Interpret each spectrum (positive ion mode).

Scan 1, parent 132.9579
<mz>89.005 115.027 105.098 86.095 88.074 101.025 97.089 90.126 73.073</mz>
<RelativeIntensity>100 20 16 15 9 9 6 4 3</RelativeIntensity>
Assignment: Reads as inorganic or metal-containing ion. A better scan would help confirm this. RT 404 s.

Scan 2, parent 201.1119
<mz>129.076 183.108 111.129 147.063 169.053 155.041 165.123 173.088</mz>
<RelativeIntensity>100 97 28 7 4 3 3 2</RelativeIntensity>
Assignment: Best ion formula, uncertain: C10H17O4+. A better scan would help confirm this. Much of the strong signal is not assigned to this ion. RT 405 s.

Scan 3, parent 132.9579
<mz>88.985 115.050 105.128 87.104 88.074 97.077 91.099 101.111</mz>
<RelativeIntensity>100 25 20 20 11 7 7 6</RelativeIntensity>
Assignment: Reads as inorganic or metal-containing ion. A better scan would help confirm this. RT 403 s.

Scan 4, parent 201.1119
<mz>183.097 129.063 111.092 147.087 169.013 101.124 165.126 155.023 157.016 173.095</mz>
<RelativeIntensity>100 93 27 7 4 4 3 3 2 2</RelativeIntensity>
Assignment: Best ion formula, uncertain: C10H17O4+. A better scan would help confirm this. Much of the strong signal is not assigned to this ion. RT 403 s.

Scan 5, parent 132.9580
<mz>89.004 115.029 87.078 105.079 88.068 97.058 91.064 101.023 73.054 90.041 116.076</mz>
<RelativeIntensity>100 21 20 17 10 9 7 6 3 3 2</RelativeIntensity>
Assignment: Reads as inorganic or metal-containing ion. A better scan would help confirm this. RT 406 s.

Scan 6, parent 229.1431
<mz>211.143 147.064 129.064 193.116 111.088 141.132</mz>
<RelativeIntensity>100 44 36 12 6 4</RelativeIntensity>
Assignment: Best ion formula, uncertain: C12H21O4+. A better scan would help confirm this. Much of the strong signal is not assigned to this ion. RT 404 s.

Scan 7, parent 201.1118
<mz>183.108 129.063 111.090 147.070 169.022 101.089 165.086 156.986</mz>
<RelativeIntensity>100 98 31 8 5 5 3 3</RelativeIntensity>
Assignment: Best ion formula, uncertain: C10H17O4+. A better scan would help confirm this. Much of the strong signal is not assigned to this ion. RT 404 s.

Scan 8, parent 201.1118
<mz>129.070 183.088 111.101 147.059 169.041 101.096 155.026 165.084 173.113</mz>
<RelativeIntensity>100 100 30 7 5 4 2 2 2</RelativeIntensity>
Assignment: Best ion formula, uncertain: C10H17O4+. A better scan would help confirm this. RT 407 s.

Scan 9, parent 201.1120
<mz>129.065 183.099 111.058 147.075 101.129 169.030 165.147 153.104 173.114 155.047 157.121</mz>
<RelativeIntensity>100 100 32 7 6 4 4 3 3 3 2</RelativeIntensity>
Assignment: Best ion formula, uncertain: C10H17O4+. A better scan would help confirm this. Much of the strong signal is not assigned to this ion. RT 402 s.

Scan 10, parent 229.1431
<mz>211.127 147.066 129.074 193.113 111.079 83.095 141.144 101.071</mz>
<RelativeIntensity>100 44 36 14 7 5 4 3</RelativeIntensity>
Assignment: Best ion formula, uncertain: C12H21O4+. A better scan would help confirm this. Much of the strong signal is not assigned to this ion. RT 405 s.

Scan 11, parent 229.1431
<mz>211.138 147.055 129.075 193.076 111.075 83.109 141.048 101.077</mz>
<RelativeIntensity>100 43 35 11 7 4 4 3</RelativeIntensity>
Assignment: Composition C12H21O4+; not identified further. A better scan would help confirm this. Much of the strong signal is not assigned to this ion. RT 399 s.

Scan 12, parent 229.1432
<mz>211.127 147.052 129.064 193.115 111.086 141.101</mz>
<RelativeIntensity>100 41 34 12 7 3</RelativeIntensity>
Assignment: Best ion formula, uncertain: C12H21O4+. A better scan would help confirm this. Much of the strong signal is not assigned to this ion. RT 401 s.

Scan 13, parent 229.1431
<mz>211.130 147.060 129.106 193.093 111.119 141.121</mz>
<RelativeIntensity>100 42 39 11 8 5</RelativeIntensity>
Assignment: C12H21O4+; most likely C12H20O4 as [M+H]+. No structure assigned. RT 403 s.

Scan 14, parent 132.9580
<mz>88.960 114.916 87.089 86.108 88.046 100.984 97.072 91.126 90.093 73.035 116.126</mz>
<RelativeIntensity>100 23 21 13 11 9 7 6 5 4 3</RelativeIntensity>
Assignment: Reads as inorganic or metal-containing ion. A better scan would help confirm this. RT 402 s.

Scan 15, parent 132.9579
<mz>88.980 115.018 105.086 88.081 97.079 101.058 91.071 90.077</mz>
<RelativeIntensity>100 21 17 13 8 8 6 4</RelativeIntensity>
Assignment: Reads as inorganic or metal-containing ion. A better scan would help confirm this. RT 401 s.

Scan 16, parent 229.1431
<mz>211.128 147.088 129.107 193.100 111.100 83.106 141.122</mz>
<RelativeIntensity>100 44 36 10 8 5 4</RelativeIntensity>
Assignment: Best ion formula, uncertain: C12H21O4+. A better scan would help confirm this. Much of the strong signal is not assigned to this ion. RT 406 s.

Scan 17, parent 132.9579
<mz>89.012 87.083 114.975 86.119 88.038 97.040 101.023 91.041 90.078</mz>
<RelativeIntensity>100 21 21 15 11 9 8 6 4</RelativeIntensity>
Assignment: Reads as inorganic or metal-containing ion. A better scan would help confirm this. RT 400 s.

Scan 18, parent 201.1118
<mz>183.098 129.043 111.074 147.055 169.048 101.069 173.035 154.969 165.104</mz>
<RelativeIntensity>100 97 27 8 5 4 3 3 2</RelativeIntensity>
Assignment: Best ion formula, uncertain: C10H17O4+. A better scan would help confirm this. Much of the strong signal is not assigned to this ion. RT 399 s.

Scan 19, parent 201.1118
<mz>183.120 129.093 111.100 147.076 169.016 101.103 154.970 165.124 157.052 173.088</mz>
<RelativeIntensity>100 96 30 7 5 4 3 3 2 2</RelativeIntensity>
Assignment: Best ion formula, uncertain: C10H17O4+. A better scan would help confirm this. Much of the strong signal is not assigned to this ion. RT 401 s.

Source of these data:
Organism or sample type: Homo sapiens
Mass spectrometer: LTQ Orbitrap Velos (Thermo Scientific)
Study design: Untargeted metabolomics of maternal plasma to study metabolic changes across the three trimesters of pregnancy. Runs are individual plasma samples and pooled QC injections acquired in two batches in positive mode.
Material: maternal plasma
Study: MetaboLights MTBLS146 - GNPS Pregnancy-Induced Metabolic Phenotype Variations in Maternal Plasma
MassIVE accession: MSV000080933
